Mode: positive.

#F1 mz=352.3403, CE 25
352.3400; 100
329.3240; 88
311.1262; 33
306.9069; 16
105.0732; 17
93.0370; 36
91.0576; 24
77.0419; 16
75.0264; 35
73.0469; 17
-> No confident formula. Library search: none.

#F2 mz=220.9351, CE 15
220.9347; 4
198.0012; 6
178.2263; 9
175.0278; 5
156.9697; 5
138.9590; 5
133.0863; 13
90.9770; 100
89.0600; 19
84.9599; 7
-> Reads as inorganic or metal-containing ion. A better scan would help confirm this.

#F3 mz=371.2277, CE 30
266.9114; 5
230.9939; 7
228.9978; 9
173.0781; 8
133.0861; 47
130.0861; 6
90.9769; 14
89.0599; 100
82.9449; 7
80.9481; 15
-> [M+H]+ of C16H34O9; best candidate, uncertain: Octaethylene glycol, OCCOCCOCCOCCOCCOCCOCCOCCO.
Annotated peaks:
  89.0599 C4H9O2+
  133.0861 C6H13O3+
Candidates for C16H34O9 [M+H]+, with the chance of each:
  66% Octaethylene glycol, OCCOCCOCCOCCOCCOCCOCCOCCO
  34% not listed

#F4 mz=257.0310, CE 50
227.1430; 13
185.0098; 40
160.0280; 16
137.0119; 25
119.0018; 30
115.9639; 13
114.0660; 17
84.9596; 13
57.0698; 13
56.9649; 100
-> Reads as inorganic or metal-containing ion. A better scan would help confirm this.

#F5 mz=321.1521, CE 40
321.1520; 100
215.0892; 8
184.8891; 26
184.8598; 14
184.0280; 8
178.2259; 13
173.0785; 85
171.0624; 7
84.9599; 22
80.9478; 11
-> Likely formula C12H26O8 ([M+Na]+, ion C12H26NaO8+).

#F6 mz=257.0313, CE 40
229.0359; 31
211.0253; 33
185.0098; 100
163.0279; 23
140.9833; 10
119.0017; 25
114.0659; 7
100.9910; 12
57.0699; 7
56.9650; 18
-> Reads as inorganic or metal-containing ion. A better scan would help confirm this.

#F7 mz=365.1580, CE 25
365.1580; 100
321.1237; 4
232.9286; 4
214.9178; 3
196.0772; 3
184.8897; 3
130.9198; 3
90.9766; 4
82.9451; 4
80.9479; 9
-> The ion is C14H30KO8+. This ion alone may not settle the call.

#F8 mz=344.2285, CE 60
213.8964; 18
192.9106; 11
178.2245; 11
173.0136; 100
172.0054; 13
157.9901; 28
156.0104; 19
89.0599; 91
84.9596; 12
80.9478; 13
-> Tentative composition C14H34NO8+. The call may need more than this one scan. Much of the strong signal is not assigned to this ion.

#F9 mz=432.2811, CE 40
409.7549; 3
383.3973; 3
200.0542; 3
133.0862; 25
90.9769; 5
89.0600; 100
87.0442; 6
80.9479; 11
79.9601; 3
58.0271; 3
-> [M+NH4]+ of C18H38O10, probably Nonaethylene glycol, OCCOCCOCCOCCOCCOCCOCCOCCOCCO. Likely class: Organooxygen compounds. A better scan would help confirm this.
Annotated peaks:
  87.0442 C4H7O2+
  89.0600 C4H9O2+
  133.0862 C6H13O3+
Candidates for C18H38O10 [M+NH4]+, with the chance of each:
  70% Nonaethylene glycol, OCCOCCOCCOCCOCCOCCOCCOCCOCCO
  30% not listed

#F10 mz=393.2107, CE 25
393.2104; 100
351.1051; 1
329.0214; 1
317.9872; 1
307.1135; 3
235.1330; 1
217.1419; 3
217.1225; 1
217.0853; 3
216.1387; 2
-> Tentative composition C16H34NaO9+. A better scan would help confirm this.

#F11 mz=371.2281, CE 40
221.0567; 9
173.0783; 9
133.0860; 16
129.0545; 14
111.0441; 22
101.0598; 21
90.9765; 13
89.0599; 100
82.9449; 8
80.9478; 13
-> [M+H]+ of C16H34O9; best candidate, uncertain: Octaethylene glycol, OCCOCCOCCOCCOCCOCCOCCOCCO. A better scan would help confirm this.
Annotated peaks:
  89.0599 C4H9O2+
  101.0598 C5H9O2+
  111.0441 C6H7O2+
  129.0545 C6H9O3+
  133.0860 C6H13O3+
Candidates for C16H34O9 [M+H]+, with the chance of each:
  64% Octaethylene glycol, OCCOCCOCCOCCOCCOCCOCCOCCO
  36% not listed

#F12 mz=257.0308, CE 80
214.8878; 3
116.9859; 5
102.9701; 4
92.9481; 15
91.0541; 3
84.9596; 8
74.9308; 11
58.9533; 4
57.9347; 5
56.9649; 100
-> Reads as inorganic or metal-containing ion.

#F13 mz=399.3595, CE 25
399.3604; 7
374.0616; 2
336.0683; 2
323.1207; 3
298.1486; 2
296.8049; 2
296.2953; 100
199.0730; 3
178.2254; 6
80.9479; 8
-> The ion is C23H47N2O3+. A better scan would help confirm this.
Annotated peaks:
  296.2953 C19H38NO+
  399.3604 precursor
Candidates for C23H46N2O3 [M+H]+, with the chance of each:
  21% pendecamaine, CCCCCCCCCCCCCCCC(=O)NCCC[N+](C)(C)CC(=O)[O-]
  79% not listed

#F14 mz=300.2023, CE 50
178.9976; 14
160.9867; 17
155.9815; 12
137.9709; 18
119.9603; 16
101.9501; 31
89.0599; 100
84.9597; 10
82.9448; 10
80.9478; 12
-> [M+NH4]+ of C12H26O7; best candidate, uncertain: Hexaethylene glycol, OCCOCCOCCOCCOCCOCCO. Much of the strong signal is not assigned to this ion.

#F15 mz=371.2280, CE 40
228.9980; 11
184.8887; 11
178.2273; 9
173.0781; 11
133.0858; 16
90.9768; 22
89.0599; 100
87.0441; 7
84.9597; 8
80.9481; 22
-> [M+H]+ of C16H34O9; best candidate, uncertain: Octaethylene glycol, OCCOCCOCCOCCOCCOCCOCCOCCO.
Annotated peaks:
  87.0441 C4H7O2+
  89.0599 C4H9O2+
  133.0858 C6H13O3+
Candidates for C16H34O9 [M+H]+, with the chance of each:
  67% Octaethylene glycol, OCCOCCOCCOCCOCCOCCOCCOCCO
  33% not listed

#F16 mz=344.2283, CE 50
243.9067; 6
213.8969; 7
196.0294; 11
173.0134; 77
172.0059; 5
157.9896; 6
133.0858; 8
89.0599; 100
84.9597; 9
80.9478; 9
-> [M+NH4]+ of C14H30O8; best candidate, uncertain: heptaethylene glycol, OCCOCCOCCOCCOCCOCCOCCO.
Annotated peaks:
  89.0599 C4H9O2+
  133.0858 C6H13O3+
Candidates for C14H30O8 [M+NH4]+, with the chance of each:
  69% heptaethylene glycol, OCCOCCOCCOCCOCCOCCOCCO
  31% not listed

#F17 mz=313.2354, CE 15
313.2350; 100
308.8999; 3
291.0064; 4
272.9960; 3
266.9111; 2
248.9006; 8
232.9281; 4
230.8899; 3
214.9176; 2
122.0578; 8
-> No confident formula. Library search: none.

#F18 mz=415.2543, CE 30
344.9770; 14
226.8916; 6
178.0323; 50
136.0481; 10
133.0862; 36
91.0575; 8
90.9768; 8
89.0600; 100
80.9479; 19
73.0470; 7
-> [M+H]+ of C18H38O10; a weak lead is Nonaethylene glycol, OCCOCCOCCOCCOCCOCCOCCOCCOCCO or something close to it. This ion alone may not settle the call.
Annotated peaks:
  89.0600 C4H9O2+
  133.0862 C6H13O3+

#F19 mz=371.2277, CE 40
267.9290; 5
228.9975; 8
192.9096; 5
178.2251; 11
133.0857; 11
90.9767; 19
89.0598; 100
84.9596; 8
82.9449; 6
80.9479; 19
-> [M+H]+ of C16H34O9; best candidate, uncertain: Octaethylene glycol, OCCOCCOCCOCCOCCOCCOCCOCCO.
Annotated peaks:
  89.0598 C4H9O2+
  133.0857 C6H13O3+
Candidates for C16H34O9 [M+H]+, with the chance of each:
  67% Octaethylene glycol, OCCOCCOCCOCCOCCOCCOCCOCCO
  33% not listed

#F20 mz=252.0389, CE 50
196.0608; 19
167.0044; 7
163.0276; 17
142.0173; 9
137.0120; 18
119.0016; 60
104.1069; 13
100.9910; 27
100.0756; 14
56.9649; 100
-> Reads as inorganic or metal-containing ion. A better scan would help confirm this.

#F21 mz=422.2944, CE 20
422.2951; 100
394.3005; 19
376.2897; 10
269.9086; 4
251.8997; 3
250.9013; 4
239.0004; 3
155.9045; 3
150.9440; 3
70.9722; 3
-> Losses from the precursor: CO to 394.3005, CH2O2 to 376.2897. No confident formula. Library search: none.

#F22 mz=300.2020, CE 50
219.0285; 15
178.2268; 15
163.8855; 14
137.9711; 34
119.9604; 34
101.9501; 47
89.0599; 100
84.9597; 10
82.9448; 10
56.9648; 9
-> [M+NH4]+ of C12H26O7; best candidate, uncertain: Hexaethylene glycol, OCCOCCOCCOCCOCCOCCO. Much of the strong signal is not assigned to this ion.

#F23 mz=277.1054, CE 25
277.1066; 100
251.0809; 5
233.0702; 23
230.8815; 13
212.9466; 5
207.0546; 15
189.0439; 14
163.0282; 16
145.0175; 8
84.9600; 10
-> Reads as inorganic or metal-containing ion. A better scan would help confirm this.

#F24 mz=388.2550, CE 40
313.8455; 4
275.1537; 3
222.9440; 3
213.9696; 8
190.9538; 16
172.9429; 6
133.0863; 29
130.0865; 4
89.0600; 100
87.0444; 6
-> [M+NH4]+ of C16H34O9; a weak lead is Octaethylene glycol, OCCOCCOCCOCCOCCOCCOCCOCCO or something close to it. This ion alone may not settle the call.
Annotated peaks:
  87.0444 C4H7O2+
  89.0600 C4H9O2+
  133.0863 C6H13O3+

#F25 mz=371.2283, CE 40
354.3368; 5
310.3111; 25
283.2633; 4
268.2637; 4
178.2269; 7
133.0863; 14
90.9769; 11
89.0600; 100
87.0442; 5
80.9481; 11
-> [M+H]+ of C16H34O9; best candidate, uncertain: Octaethylene glycol, OCCOCCOCCOCCOCCOCCOCCOCCO. A better scan would help confirm this.
Annotated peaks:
  87.0442 C4H7O2+
  89.0600 C4H9O2+
  133.0863 C6H13O3+
Candidates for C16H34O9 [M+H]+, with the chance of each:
  64% Octaethylene glycol, OCCOCCOCCOCCOCCOCCOCCOCCO
  36% not listed

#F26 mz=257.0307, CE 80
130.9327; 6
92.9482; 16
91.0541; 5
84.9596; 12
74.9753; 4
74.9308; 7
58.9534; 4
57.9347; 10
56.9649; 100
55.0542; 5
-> Reads as inorganic or metal-containing ion.

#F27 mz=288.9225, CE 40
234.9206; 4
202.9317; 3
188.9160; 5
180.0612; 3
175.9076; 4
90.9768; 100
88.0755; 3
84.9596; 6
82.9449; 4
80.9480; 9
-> Reads as inorganic or metal-containing ion.

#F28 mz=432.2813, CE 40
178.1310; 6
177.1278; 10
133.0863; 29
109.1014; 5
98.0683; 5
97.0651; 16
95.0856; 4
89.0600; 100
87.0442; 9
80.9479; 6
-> [M+NH4]+ of C18H38O10, probably Nonaethylene glycol, OCCOCCOCCOCCOCCOCCOCCOCCOCCO.
Annotated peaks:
  87.0442 C4H7O2+
  89.0600 C4H9O2+
  95.0856 C7H11+
  97.0651 C6H9O+
  109.1014 C8H13+
  133.0863 C6H13O3+
  177.1278 C12H17O+
Candidates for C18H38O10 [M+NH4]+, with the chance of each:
  72% Nonaethylene glycol, OCCOCCOCCOCCOCCOCCOCCOCCOCCO
  28% not listed

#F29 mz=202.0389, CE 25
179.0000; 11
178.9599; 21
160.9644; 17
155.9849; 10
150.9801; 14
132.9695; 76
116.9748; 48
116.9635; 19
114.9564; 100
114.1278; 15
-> Reads as inorganic or metal-containing ion.

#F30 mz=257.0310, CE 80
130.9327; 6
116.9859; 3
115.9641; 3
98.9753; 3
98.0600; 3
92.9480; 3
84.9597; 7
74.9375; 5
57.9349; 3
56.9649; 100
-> Reads as inorganic or metal-containing ion.

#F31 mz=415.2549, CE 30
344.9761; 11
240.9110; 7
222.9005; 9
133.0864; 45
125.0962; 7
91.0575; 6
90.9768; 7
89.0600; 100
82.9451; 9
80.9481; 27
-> [M+H]+ of C18H38O10; best candidate, uncertain: Nonaethylene glycol, OCCOCCOCCOCCOCCOCCOCCOCCOCCO. A better scan would help confirm this.
Annotated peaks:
  89.0600 C4H9O2+
  125.0962 C8H13O+
  133.0864 C6H13O3+
Candidates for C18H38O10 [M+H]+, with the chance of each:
  67% Nonaethylene glycol, OCCOCCOCCOCCOCCOCCOCCOCCOCCO
  33% not listed

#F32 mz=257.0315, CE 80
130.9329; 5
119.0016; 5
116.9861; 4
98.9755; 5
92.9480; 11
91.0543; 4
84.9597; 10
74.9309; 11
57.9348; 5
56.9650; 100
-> Reads as inorganic or metal-containing ion.

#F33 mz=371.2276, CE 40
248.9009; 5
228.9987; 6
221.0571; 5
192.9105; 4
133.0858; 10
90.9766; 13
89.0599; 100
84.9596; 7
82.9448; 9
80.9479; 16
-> [M+H]+ of C16H34O9; best candidate, uncertain: Octaethylene glycol, OCCOCCOCCOCCOCCOCCOCCOCCO.
Annotated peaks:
  89.0599 C4H9O2+
  133.0858 C6H13O3+
Candidates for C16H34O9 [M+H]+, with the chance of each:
  68% Octaethylene glycol, OCCOCCOCCOCCOCCOCCOCCOCCO
  32% not listed

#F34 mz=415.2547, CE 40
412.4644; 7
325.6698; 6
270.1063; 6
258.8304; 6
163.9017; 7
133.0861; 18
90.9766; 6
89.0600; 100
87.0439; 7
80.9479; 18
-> [M+H]+ of C18H38O10; best candidate, uncertain: Nonaethylene glycol, OCCOCCOCCOCCOCCOCCOCCOCCOCCO.
Annotated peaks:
  87.0439 C4H7O2+
  89.0600 C4H9O2+
  133.0861 C6H13O3+
Candidates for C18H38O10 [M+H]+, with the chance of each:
  69% Nonaethylene glycol, OCCOCCOCCOCCOCCOCCOCCOCCOCCO
  31% not listed

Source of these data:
Organism listed for the study: Homo sapiens
Title: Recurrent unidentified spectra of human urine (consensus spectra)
